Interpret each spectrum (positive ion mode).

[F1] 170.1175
58.0656 69 C3H8N+
72.0810 45 C4H10N+ (loss of C5H6O2)
83.0856 26 C6H11+ (loss of C3H5NO2)
84.9598 29
88.9526 100
97.1012 37 C7H13+ (loss of C2H3NO2)
107.0855 32 C8H11+ (loss of CH5NO2)
125.0960 35 C8H13O+ (loss of CH3NO)
142.1227 26 C8H16NO+ (loss of CO)
170.1175 44 C9H16NO2+ precursor
Result: Composition C9H16NO2+; not identified further. A better scan would help confirm this. Observed at 149 s.

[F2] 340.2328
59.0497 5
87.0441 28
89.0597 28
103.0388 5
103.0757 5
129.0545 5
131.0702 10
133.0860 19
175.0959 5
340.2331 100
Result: Tentative formulas, best first: C15H34NO7+, score 0.62. Under C15H34NO7+: fragment formulas: 175.0959 C8H15O4+, 131.0702 C6H11O3+, 129.0545 C6H9O3+, 103.0757 C5H11O2+, 103.0388 C4H7O3+, 89.0597 C4H9O2+, 87.0441 C4H7O2+, 59.0497 C3H7O+. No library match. Observed at 148 s.

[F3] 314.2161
59.0496 72 C3H7O+
87.0441 6 C4H7O2+
89.0597 71 C4H9O2+
103.0753 100 C5H11O2+ (piece *CCOCCOC)
133.0859 42
147.1016 28 C7H15O3+ (piece *CCOCCOCCOC)
177.1122 11
253.1642 3
297.1901 34 C13H29O7+ (loss of NH3)
Result: Likely hexaethylene glycol monomethyl ether, COCCOCCOCCOCCOCCOCCO (C13H28O7, [M+NH4]+). Class: Organooxygen compounds. Observed at 143 s.
Possible structures for C13H28O7 [M+NH4]+ (probability): hexaethylene glycol monomethyl ether, COCCOCCOCCOCCOCCOCCO, p=0.78; other, p=0.22

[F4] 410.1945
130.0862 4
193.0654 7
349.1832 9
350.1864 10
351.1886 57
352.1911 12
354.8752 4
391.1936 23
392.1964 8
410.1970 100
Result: By mass alone: 130.0862 C6H12NO2+. No confident formula. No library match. Observed at 147 s.

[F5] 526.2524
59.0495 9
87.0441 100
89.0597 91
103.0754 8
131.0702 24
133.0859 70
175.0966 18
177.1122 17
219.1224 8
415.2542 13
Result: By mass alone: 103.0754 C5H11O2+, 89.0597 C4H9O2+, 87.0441 C4H7O2+, 59.0495 C3H7O+. Commonly read as 89.0597 (polyethylene glycol unit), though other structures fit. No confident formula. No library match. Observed at 139 s.

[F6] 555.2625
87.0441 3 C4H7O2+
89.0597 5 C4H9O2+
103.0391 2 C4H7O3+
109.0048 1
133.0860 2
153.0311 1
279.0910 1
393.2098 25 C16H34NaO9+
394.2129 2
555.2626 100 C22H44NaO14+ precursor
Result: Ion C22H44NaO14+, likely [M+Na]+ of C22H44O14; structure open. Observed at 134 s.
Possible structures for C22H44O14 [M+Na]+ (probability): OCCOCCOCCOCCOCCOCCOCCOCCOC1OC(CO)C(O)C(O)C1O (in silico), p=0.18; other, p=0.82

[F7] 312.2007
59.0496 11 C3H7O+
87.0441 100 C4H7O2+
89.0597 84 C4H9O2+
103.0753 13 C5H11O2+
131.0702 32 C6H11O3+
133.0859 52
175.0965 24
177.1121 9 C8H17O4+
209.1382 7 C9H21O5+
312.2010 28 C13H30NO7+ precursor
Result: Ion C13H30NO7+, likely [M+NH4]+ of C13H26O7; structure open. Observed at 147 s.
Possible structures for C13H26O7 [M+NH4]+ (probability): COCCOCCOCCOCCOCCC(=O)OC, p=0.29; OCCOCCOCCOCCOCCOCC1CO1, p=0.04; COCCOCCOCCOCCOCCOCC=O, p=0.04; other, p=0.63

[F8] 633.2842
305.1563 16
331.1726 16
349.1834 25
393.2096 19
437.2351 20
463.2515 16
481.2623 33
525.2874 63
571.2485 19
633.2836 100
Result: Ion formula probably C27H42N6NaO10+. Another ion of the same compound would help confirm this. Observed at 151 s.

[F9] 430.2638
60.0812 20
87.0441 36 C4H7O2+
89.0598 71 C4H9O2+
103.0389 100 C4H7O3+
133.0859 59
147.0652 19 C6H11O4+
177.1116 20 C8H17O4+
191.0913 14 C8H15O5+
385.2061 16 C16H33O10+ (loss of C2H7N)
430.2641 14 C18H40NO10+ precursor
Result: [M+NH4]+ of C18H36O10; best candidate, uncertain: CCOC(=O)COCCOCCOCCOCCOCCOCCOCCO. Class: Carboxylic acids and derivatives. Observed at 143 s.
Possible structures for C18H36O10 [M+NH4]+ (probability): CCOC(=O)COCCOCCOCCOCCOCCOCCOCCO, p=0.67; COC(=O)CCOCCOCCOCCOCCOCCOCCOCCO, p=0.05; other, p=0.28

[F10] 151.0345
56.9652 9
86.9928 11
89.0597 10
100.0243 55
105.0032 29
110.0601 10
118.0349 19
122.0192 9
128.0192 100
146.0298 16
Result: Probably not a sample metabolite as such: magnesium adduct ion, MgC5H7N2O2+. A better scan would help confirm this. Observed at 144 s.

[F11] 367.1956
59.0496 12 C3H7O+
87.0441 44 C4H7O2+
89.0597 54 C4H9O2+
90.9766 29
103.0390 100 C4H7O3+
131.0702 11 C6H11O3+
133.0859 28
147.0649 10 C6H11O4+
205.0908 54
339.2200 13
Result: Ion C16H31O9+, likely [M+H]+ of C16H30O9; structure open. Observed at 143 s.
Possible structures for C16H30O9 [M+H]+ (probability): O=C1COCCOCCOCCOCCOCCOCCOCCO1 (in silico), p=0.17; other, p=0.83

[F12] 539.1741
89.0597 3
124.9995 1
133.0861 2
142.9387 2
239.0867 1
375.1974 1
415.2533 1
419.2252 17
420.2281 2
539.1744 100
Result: By mass alone: 89.0597 C4H9O2+. Commonly read as 89.0597 (polyethylene glycol unit), though other structures fit. No confident formula. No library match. Observed at 139 s.

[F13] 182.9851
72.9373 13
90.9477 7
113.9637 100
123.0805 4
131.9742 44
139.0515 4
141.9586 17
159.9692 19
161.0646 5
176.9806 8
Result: Likely inorganic or metal-containing ion. Observed at 141 s.

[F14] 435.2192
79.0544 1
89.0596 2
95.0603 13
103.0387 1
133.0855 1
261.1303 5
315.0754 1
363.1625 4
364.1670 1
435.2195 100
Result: Ion formula probably C18H36NaO10+. Another ion of the same compound would help confirm this. Observed at 148 s.

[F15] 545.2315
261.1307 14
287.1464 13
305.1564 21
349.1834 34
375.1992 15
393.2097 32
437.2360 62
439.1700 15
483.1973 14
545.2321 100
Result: Tentative formulas, best first: C28H37N2O7S+, score 0.23. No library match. Observed at 133 s.

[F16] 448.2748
73.0286 4 C3H5O2+
73.0650 3
87.0441 100 C4H7O2+
89.0597 22 C4H9O2+
95.0491 4 C6H7O+
113.0596 13 C6H9O2+
131.0702 15 C6H11O3+
133.0859 11
175.0964 5 C8H15O4+
219.1228 4 C10H19O5+
Result: Ion formula probably C18H42NO11+. Observed at 148 s.

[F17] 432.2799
87.0441 86 C4H7O2+
89.0597 100 C4H9O2+
113.0598 8 C6H9O2+
131.0702 16 C6H11O3+
133.0859 66
157.0864 5 C8H13O3+
175.0965 12 C8H15O4+
177.1122 15 C8H17O4+
351.2010 5 C16H31O8+ (loss of C2H11NO2)
415.2560 7
Result: [M+NH4]+ of C18H38O10; best candidate, uncertain: Nonaethylene glycol, OCCOCCOCCOCCOCCOCCOCCOCCOCCO. Class: Organooxygen compounds. Observed at 137 s.
Possible structures for C18H38O10 [M+NH4]+ (probability): Nonaethylene glycol, OCCOCCOCCOCCOCCOCCOCCOCCOCCO, p=0.61; CCOC(O)COCCOCCOCCOCCOCCOCCOCCO, p=0.04; other, p=0.35

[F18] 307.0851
93.0334 5 C6H5O+
120.0443 8 C7H6NO+ (piece *c1ccc(NC=O)cc1)
123.0790 10 C6H9N3+•
124.0869 33 C6H10N3+ (piece *Nc1nc(C)cc(C)n1)
136.0392 10 C7H6NO2+
148.0504 9 C7H6N3O+
184.0062 23 C7H6NO3S+ (piece *S(=O)(=O)c1ccc(NC=O)cc1)
204.0437 40 C6H10N3O3S+
241.1082 15 C13H13N4O+ (loss of H2O2S)
307.0852 100 C13H15N4O3S+ precursor
Result: Likely Cc1cc(C)nc(NS(=O)(=O)c2ccc(NC=O)cc2)n1 (C13H14N4O3S, [M+H]+). Class: Benzene and substituted derivatives. Observed at 140 s.
Possible structures for C13H14N4O3S [M+H]+ (probability): Cc1cc(C)nc(NS(=O)(=O)c2ccc(NC=O)cc2)n1, p=0.73; other, p=0.27

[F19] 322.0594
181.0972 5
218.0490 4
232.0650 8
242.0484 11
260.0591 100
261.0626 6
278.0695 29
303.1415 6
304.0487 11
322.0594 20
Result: Mass differences fit H2O to 304.0487, CO2 to 278.0695. No confident formula. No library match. Observed at 137 s.

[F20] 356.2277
73.0286 27 C3H5O2+
87.0440 37 C4H7O2+
89.0597 100 C4H9O2+
90.9767 20
131.0704 22 C6H11O3+
133.0858 50
145.0495 60 C6H9O4+
233.0152 21
251.0246 18
283.1750 27 C12H27O7+ (loss of C3H7NO)
Result: Ion formula probably C15H34NO8+. Another ion of the same compound would help confirm this. Observed at 140 s.

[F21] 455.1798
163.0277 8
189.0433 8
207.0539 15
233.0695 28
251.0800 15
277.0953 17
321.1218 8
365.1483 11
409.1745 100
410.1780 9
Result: Likely metal adduct ion. Observed at 145 s.

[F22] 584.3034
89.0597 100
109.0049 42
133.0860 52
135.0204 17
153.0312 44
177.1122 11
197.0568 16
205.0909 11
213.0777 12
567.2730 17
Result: By mass alone: 89.0597 C4H9O2+. Commonly read as 89.0597 (polyethylene glycol unit), though other structures fit. No confident formula. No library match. Observed at 144 s.

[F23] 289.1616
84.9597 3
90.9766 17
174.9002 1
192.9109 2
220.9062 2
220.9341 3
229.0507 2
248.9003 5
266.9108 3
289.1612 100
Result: Likely inorganic or metal-containing ion. Observed at 150 s.

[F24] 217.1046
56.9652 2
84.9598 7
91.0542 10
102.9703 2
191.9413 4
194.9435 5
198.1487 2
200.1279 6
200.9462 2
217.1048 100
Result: Likely inorganic or metal-containing ion. Observed at 135 s.

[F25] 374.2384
87.0441 100 C4H7O2+
89.0597 31 C4H9O2+
113.0596 6 C6H9O2+
131.0702 28 C6H11O3+
133.0858 15
175.0964 8 C8H15O4+
177.1121 5 C8H17O4+
219.1227 10
239.1487 4 C10H23O6+
283.1747 4
Result: Ion formula probably C15H36NO9+. Observed at 138 s.
Possible structures for C15H32O9 [M+NH4]+ (probability): COC(O)COCCOCCOCCOCCOCCOCCO, p=0.41; other, p=0.59

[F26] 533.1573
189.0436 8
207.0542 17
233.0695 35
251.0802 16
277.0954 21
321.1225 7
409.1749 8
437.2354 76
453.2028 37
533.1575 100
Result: Mass differences fit SO3 to 453.2028. No confident formula. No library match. Observed at 140 s.

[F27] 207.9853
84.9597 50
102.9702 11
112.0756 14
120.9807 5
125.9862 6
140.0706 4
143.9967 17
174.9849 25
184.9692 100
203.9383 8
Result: Likely inorganic or metal-containing ion. Observed at 139 s.

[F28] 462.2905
57.0340 6 C3H5O+
87.0441 52 C4H7O2+
89.0597 100 C4H9O2+
99.0439 7 C5H7O2+
101.0597 11 C5H9O2+
103.0389 24 C4H7O3+
131.0703 8 C6H11O3+
133.0859 70
177.1122 15 C8H17O4+
445.2663 8 C19H41O11+ (loss of NH3)
Result: [M+NH4]+ of C19H40O11; a weak lead is OCCOCCOCCOCCOCCOCCOCCOCCOCCOCO or something close to it. Observed at 150 s.
Possible structures for C19H40O11 [M+NH4]+ (probability): OCCOCCOCCOCCOCCOCCOCCOCCOCC(O)CO (in silico), p=0.08; OCCOCCOCCOCCOCCOCCOCCOCCOCCOCO, p=0.03; other, p=0.89

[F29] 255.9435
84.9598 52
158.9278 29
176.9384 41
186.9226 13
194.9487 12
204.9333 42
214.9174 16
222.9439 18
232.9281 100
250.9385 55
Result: Likely inorganic or metal-containing ion. Observed at 143 s.

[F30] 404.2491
73.0286 4 C3H5O2+
87.0441 100 C4H7O2+
89.0597 17 C4H9O2+
113.0596 11 C6H9O2+
131.0703 13 C6H11O3+
133.0859 10
175.0965 8 C8H15O4+
353.0595 4
363.0436 5
371.0698 3
Result: Ion formula probably C16H38NO10+. Another ion of the same compound would help confirm this. Observed at 134 s.

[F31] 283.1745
57.0704 9 C4H9+
69.0702 8 C5H9+
71.0859 8 C5H11+
73.0650 7 C4H9O+
83.0856 7 C6H11+
89.0597 100 C4H9O2+
95.0854 6 C7H11+
97.1013 7 C7H13+
133.0859 45
177.1122 8 C8H17O4+
Result: [M+H]+ of C12H26O7; best candidate, uncertain: Hexaethylene glycol, OCCOCCOCCOCCOCCOCCO. Class: Organooxygen compounds. Observed at 150 s.
Possible structures for C12H26O7 [M+H]+ (probability): Hexaethylene glycol, OCCOCCOCCOCCOCCOCCO, p=0.64; other, p=0.36

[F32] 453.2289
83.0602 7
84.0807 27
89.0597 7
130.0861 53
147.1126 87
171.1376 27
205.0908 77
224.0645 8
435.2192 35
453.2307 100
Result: Mass differences fit H2O to 435.2192. By mass alone: 147.1126 C6H15N2O2+, 89.0597 C4H9O2+, 84.0807 C5H10N+, 83.0602 C4H7N2+. Commonly read as 84.0807 (lysine or pipecolate immonium), though other structures fit. No confident formula. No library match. Observed at 144 s.

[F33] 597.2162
51.0491 2
55.0630 2
87.0438 5 C4H7O2+
89.0597 26 C4H9O2+
133.0859 22
177.1129 3 C8H17O4+
227.2003 5 C14H27O2+
415.2525 4
479.5354 3
597.2170 100 C28H37O14+ precursor
Result: Ion formula probably C28H37O14+. This spectrum alone may not be enough to confirm it. Observed at 149 s.

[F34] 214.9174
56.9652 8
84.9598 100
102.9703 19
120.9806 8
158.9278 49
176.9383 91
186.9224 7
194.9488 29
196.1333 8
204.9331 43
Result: Likely inorganic or metal-containing ion. Observed at 141 s.

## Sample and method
Species: Homo sapiens
Mass spectrometer: Q Exactive
Study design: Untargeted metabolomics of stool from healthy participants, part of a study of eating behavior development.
Clinical group: healthy
Material: stool
Method: C18 RP-UHPLC, Q Exactive, positive mode
Extract: ethanol-water (9:1)
Title: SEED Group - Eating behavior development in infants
